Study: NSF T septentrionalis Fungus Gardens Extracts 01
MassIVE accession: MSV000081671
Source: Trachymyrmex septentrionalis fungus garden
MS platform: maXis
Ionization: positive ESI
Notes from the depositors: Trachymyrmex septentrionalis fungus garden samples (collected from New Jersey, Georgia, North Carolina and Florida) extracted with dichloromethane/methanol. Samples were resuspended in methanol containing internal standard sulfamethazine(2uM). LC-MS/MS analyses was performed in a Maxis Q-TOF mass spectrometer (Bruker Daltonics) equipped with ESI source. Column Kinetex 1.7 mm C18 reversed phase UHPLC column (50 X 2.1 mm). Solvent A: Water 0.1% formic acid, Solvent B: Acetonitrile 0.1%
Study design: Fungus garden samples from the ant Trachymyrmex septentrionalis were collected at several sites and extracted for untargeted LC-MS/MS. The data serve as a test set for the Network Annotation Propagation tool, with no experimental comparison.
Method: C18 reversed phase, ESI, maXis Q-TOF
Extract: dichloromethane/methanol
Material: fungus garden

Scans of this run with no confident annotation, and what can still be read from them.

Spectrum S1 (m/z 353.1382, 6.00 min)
1) [175.152,24]
2) [176.011,683]
3) [177.013,54]
4) [179.033,50] "C9H7O4+"
5) [191.034,1000] "C10H7O4+"
6) [191.076,34]
7) [192.041,50]
8) [194.022,67]
9) [195.022,34]
10) [203.031,59]
11) [207.064,57] "C11H11O4+"
12) [221.079,158]
13) [237.059,24]
14) [249.075,48] "C13H13O5+"
15) [253.085,88] "C16H13O3+"
16) [262.060,49]
17) [263.067,28]
18) [279.066,172] "C17H11O4+"
19) [280.073,261] "C17H12O4+•"
20) [281.077,56]
21) [291.233,37]
22) [331.196,31]
Annotation: Tentative composition C21H21O5+.

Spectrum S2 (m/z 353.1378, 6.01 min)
1) [176.011,551]
2) [177.015,61]
3) [179.030,36]
4) [191.033,1000] "C10H7O4+"
5) [192.035,98]
6) [194.021,119] "C9H6O5+•"
7) [203.031,70]
8) [207.063,53]
9) [209.043,48]
10) [221.086,65]
11) [249.076,27]
12) [251.055,23]
13) [253.086,30]
14) [262.063,78]
15) [277.083,25]
16) [279.062,108]
17) [280.073,260] "C17H12O4+•"
18) [281.077,88]
19) [283.199,25]
20) [291.228,26]
21) [331.202,27]
22) [353.139,25] "C21H21O5+ precursor"
Annotation: Tentative composition C21H21O5+.

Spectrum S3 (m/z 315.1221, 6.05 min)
1) [180.053,51]
2) [181.044,28]
3) [191.031,51]
4) [209.044,1000] "C10H9O5+"
5) [210.051,169]
6) [212.077,27]
7) [222.068,38]
8) [241.083,50]
9) [243.103,45]
10) [245.103,27]
11) [250.067,49]
12) [253.193,27]
13) [255.101,44] "C16H15O3+"
14) [262.061,30]
15) [267.095,39]
16) [268.070,105]
17) [268.263,84]
18) [269.192,31]
19) [277.078,26]
20) [282.275,70]
21) [283.090,35]
22) [287.118,27]
Annotation: Tentative composition C18H19O5+.

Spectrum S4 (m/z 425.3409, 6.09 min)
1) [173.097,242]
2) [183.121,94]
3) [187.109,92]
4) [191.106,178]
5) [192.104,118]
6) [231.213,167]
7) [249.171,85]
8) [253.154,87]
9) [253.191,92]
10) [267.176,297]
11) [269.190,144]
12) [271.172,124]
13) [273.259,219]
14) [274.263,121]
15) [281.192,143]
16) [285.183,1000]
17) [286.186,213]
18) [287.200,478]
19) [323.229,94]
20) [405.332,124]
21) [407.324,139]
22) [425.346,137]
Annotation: Tentative composition C29H45O2+.

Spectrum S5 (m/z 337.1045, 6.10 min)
1) [178.120,48]
2) [179.033,65] "C9H7O4+"
3) [189.083,27]
4) [191.102,28]
5) [193.050,539] "C10H9O4+"
6) [201.055,98] "C12H9O3+"
7) [202.028,55]
8) [204.051,30]
9) [204.100,57]
10) [204.146,31]
11) [205.087,47]
12) [215.072,54]
13) [217.049,306] "C12H9O4+"
14) [222.113,30]
15) [233.081,1000] "C13H13O4+"
16) [234.085,216]
17) [235.060,339] "C12H11O5+"
18) [236.056,42]
19) [251.103,27]
20) [278.209,30]
21) [288.201,30]
22) [295.132,52]
Annotation: Tentative composition C18H18NaO5+.

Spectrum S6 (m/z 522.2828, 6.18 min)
1) [240.142,46]
2) [244.147,48]
3) [245.228,42]
4) [247.242,48] "C18H31+"
5) [263.141,42] "C12H24O4P+"
6) [263.239,45]
7) [266.173,62]
8) [279.178,44]
9) [288.201,63]
10) [299.079,48]
11) [302.180,45]
12) [323.236,42]
13) [337.274,1000] "C21H37O3+"
14) [338.275,245]
15) [350.270,229] "C21H36NO3+"
16) [360.279,49]
17) [366.285,41] "C18H40NO6+"
18) [411.281,44]
19) [443.365,72]
20) [463.170,45]
21) [487.308,58]
22) [520.294,56]
Annotation: Probably LPS 18:2, C24H44NO9P, as [M+H]+.

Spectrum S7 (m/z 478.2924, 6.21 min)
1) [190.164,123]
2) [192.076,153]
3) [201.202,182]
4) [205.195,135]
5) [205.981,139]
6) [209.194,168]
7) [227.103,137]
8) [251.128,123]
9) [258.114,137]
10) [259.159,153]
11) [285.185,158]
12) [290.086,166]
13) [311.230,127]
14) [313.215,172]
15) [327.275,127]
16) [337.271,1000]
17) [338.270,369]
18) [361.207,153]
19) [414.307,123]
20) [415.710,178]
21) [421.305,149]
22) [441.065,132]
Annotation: Tentative composition C23H45NO7P+.

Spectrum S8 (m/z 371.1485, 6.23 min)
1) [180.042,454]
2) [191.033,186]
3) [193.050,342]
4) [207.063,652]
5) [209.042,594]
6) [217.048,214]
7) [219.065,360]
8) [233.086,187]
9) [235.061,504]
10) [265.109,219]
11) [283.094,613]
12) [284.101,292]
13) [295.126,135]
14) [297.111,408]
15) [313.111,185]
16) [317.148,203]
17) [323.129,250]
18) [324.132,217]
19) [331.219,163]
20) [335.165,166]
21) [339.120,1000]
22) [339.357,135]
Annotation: Tentative composition C21H23O6+.

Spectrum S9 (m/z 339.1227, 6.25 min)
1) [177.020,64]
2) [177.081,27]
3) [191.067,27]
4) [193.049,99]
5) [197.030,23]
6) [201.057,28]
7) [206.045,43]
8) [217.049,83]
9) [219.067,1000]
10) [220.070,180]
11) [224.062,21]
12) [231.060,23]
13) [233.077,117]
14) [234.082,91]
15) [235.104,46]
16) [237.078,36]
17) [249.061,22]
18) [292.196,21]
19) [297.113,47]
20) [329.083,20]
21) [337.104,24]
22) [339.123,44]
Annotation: Tentative composition C20H19O5+.

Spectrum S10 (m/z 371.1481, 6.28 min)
1) [179.033,102]
2) [180.041,534] "C9H8O4+•"
3) [191.086,40]
4) [193.050,151] "C10H9O4+"
5) [198.053,53]
6) [207.065,728] "C11H11O4+"
7) [208.071,92]
8) [209.043,67]
9) [233.077,109]
10) [237.090,79] "C16H13O2+"
11) [241.088,53]
12) [248.084,60]
13) [249.076,62] "C13H13O5+"
14) [255.100,73]
15) [266.092,153]
16) [269.076,62]
17) [283.096,1000] "C17H15O4+"
18) [284.100,260]
19) [293.208,46]
20) [295.134,45] "C19H19O3+"
21) [297.115,47]
22) [313.109,53]
Annotation: Tentative composition C21H23O6+. A better scan would help confirm this.

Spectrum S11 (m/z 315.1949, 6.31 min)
1) [171.078,84]
2) [173.114,37]
3) [181.099,73]
4) [187.075,43] "C12H11O2+"
5) [187.111,1000] "C13H15O+"
6) [188.117,205]
7) [199.109,242]
8) [200.123,33]
9) [201.132,34]
10) [208.064,40]
11) [209.046,63]
12) [209.135,84]
13) [211.073,39]
14) [213.127,203] "C15H17O+"
15) [214.128,57]
16) [215.086,37]
17) [227.144,235] "C16H19O+"
18) [241.197,39]
19) [253.201,57]
20) [269.192,203]
21) [274.152,37]
22) [315.196,236] "C20H27O3+ precursor"
Annotation: Tentatively CC(C)c1ccc2c(c1)C(=O)CC1C(C)(C(=O)O)CCCC21C or a related isomer (C20H26O3, [M+H]+). A better scan would help confirm this.
Chance of each structure for C20H26O3 [M+H]+: CC(C)c1ccc2c(c1)C(=O)CC1C(C)(C(=O)O)CCCC21C: 38%; CC(C)c1ccc2c(c1)C(=O)C(O)C1C(C)(C=O)CCCC21C: 3%; something else: 59%

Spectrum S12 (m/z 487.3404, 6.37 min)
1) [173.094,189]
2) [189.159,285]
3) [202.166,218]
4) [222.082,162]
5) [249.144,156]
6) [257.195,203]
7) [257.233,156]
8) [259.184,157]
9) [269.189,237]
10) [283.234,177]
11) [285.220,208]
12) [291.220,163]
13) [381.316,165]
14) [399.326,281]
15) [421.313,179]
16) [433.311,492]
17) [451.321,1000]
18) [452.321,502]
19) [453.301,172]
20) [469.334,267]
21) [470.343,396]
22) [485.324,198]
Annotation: Ion C30H47O5+, likely [M+H]+ of C30H46O5; structure open.

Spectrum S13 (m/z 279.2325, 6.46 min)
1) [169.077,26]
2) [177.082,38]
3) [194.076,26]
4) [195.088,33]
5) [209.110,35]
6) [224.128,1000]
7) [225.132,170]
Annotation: Tentative composition C18H31O2+. Much of the strong signal is not assigned to this ion.

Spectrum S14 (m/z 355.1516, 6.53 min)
1) [178.996,48] "C6H4NaO5+"
2) [179.033,1000] "C9H7O4+"
3) [180.040,120]
4) [181.020,46]
5) [183.120,61]
6) [197.043,122] "C7H10NaO5+"
7) [211.146,54]
8) [233.082,129]
9) [249.078,154]
10) [250.084,79]
11) [251.092,210] "C13H15O5+"
12) [252.093,68]
13) [268.141,62]
14) [278.229,57]
15) [283.095,266] "C15H16NaO4+"
16) [284.062,46]
17) [284.101,55]
18) [295.146,57]
19) [305.189,50]
20) [335.185,74]
21) [353.134,59]
22) [355.153,70] "C19H24NaO5+ precursor"
Annotation: Tentative composition C19H24NaO5+.

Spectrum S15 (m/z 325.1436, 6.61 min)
1) [165.018,102] "C8H5O4+"
2) [166.020,29]
3) [177.161,40]
4) [178.079,54]
5) [182.077,37]
6) [183.082,31]
7) [185.053,31]
8) [189.043,31]
9) [191.032,28]
10) [199.144,36]
11) [209.058,62]
12) [213.089,66]
13) [223.076,78] "C15H11O2+"
14) [227.067,31]
15) [232.124,28]
16) [251.069,87] "C16H11O3+"
17) [269.080,1000] "C16H13O4+"
18) [270.084,143]
19) [271.087,32]
20) [303.181,31]
21) [308.007,35]
22) [325.144,90] "C20H21O4+ precursor"
Annotation: Ion C20H21O4+, likely [M+H]+ of C20H20O4; structure open.

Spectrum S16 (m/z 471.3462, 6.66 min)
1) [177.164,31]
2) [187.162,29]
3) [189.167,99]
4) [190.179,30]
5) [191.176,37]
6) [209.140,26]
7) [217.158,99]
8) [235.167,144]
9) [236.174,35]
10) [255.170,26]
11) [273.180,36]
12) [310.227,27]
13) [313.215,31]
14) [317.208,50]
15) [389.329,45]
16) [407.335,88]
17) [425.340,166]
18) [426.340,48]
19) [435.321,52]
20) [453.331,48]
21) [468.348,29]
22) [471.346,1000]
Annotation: Composition C30H47O4+; not identified further.

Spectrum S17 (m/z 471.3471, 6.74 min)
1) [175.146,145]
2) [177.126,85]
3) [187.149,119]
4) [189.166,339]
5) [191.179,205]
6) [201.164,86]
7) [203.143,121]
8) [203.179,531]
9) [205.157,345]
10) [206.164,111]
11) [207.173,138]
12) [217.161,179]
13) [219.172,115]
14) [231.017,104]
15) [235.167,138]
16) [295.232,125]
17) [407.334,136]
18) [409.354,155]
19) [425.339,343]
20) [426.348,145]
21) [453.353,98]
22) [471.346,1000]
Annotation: Composition C30H47O4+; not identified further.

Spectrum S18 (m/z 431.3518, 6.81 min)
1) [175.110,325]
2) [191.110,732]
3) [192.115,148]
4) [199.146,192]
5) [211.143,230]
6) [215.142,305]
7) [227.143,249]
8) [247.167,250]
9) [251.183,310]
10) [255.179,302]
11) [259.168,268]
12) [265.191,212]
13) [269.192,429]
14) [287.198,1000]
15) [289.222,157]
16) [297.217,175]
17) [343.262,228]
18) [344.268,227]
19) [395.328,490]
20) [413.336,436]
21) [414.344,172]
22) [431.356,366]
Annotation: Composition C28H47O3+; not identified further. Much of the strong signal is not assigned to this ion.

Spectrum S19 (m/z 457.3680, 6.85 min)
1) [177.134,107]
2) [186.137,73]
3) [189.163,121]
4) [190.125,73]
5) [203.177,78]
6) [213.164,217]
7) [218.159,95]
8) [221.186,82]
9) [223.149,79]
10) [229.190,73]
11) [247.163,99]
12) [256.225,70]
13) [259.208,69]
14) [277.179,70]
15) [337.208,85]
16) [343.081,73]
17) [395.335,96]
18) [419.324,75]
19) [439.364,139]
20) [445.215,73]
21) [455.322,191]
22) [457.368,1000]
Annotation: Composition C30H49O3+; not identified further.

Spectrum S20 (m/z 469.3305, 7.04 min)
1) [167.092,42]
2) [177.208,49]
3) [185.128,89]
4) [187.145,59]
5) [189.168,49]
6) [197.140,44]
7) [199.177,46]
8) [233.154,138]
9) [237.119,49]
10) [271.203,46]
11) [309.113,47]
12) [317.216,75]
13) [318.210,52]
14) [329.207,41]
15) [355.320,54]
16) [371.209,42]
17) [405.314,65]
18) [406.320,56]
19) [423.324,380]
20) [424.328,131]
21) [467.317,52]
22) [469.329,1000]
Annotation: Ion C30H45O4+, likely [M+H]+ of C30H44O4; structure open.

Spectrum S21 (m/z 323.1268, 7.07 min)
1) [176.047,28]
2) [177.016,135]
3) [177.058,73]
4) [178.076,27]
5) [191.028,27]
6) [191.069,67]
7) [201.052,49]
8) [217.052,29]
9) [219.065,1000] "C12H11O4+"
10) [220.070,213]
11) [221.070,28]
12) [222.148,29]
13) [233.180,26]
14) [237.074,56]
15) [246.148,26]
16) [248.092,33]
17) [250.134,32]
18) [261.991,29]
19) [274.088,29]
20) [281.114,52]
21) [286.211,26]
22) [323.130,125] "C20H19O4+ precursor"
Annotation: Tentative composition C20H19O4+. A better scan would help confirm this.

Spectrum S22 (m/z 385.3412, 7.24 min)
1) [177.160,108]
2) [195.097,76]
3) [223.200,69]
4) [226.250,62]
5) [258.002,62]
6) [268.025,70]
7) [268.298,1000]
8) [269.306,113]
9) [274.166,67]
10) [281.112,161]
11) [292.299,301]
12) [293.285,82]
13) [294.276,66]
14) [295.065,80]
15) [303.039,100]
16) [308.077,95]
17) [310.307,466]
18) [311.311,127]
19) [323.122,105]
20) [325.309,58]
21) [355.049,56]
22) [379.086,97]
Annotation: Tentative composition C22H45N2O3+. A better scan would help confirm this.
